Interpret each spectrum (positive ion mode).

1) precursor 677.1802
strong (>30%): 174.0500 350.0835 368.0809 [C10H19NNaO12+]
medium (5-30%): 210.0588 228.0693 288.0697 [C9H15NNaO8+] 306.0804 [C9H17NNaO9+] 351.0875 369.0833 386.0916 [C10H21NNaO13+] 501.1343 [C18H26N2NaO13+] 502.1365
weak (<5%): 246.0590 [C7H13NNaO7+] 264.0694 [C7H15NNaO8+]
Assignment: Ion formula probably C28H34N2NaO16+. Class: Organooxygen compounds. (p = 0.70). Collision energy 25.

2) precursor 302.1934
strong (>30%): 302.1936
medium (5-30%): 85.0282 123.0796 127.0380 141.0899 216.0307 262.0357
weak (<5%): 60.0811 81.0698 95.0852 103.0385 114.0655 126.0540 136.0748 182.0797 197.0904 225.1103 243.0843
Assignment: Small ions: 95.0852 C7H11+, 85.0282 C4H5O2+, 81.0698 C6H9+, 60.0811 C3H10N+. Often a marker: 85.0282 (the acylcarnitine marker); isomers are possible. Collision energy 10.

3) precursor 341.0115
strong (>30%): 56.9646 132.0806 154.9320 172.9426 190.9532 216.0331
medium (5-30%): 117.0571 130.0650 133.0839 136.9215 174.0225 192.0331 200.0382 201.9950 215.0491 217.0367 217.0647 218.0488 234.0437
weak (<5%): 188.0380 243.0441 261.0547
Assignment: Small ions: 132.0806 C9H10N+, 130.0650 C9H8N+. Collision energy 50.

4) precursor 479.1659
strong (>30%): 152.0702 [C8H10NO2+]
medium (5-30%): 224.0002
weak (<5%): 153.0736 328.1025 [C14H18NO8+] 382.0219
Assignment: Ion formula probably C22H27N2O10+. (p = 0.54). Collision energy 20.

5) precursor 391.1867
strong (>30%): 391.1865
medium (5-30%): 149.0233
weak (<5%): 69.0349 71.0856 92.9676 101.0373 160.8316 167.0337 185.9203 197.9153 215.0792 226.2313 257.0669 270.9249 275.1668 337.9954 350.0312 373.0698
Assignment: Small ions: 149.0233 C8H5O3+, 71.0856 C5H11+. Often a marker: 149.0233 (phthalate); isomers are possible. Collision energy 10.

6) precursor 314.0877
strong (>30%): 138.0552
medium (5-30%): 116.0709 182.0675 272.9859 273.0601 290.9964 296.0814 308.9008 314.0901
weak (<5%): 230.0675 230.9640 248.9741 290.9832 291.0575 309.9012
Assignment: Candidate ion formulas, none certain: C13H16NO8+, score 0.13; C14H20NO3S2+, score 0.11. Mass differences fit C6H8O6 to 138.0552. Small ions: 138.0552 C7H8NO2+, 116.0709 C5H10NO2+. Collision energy 15.

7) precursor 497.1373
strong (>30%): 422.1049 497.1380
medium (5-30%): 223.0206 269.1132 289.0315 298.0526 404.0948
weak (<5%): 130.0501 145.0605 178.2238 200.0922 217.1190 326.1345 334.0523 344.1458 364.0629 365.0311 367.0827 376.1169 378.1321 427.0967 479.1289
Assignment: Mass differences fit C2H5NO2 to 422.1049. Small ions: 130.0501 C5H8NO3+. Collision energy 15.

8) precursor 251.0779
strong (>30%): 137.0460 [C5H5N4O+]
Assignment: Ion formula probably C10H11N4O4+. (p = 0.78). Collision energy 25.

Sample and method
Species named by the depositors: Homo sapiens
Title: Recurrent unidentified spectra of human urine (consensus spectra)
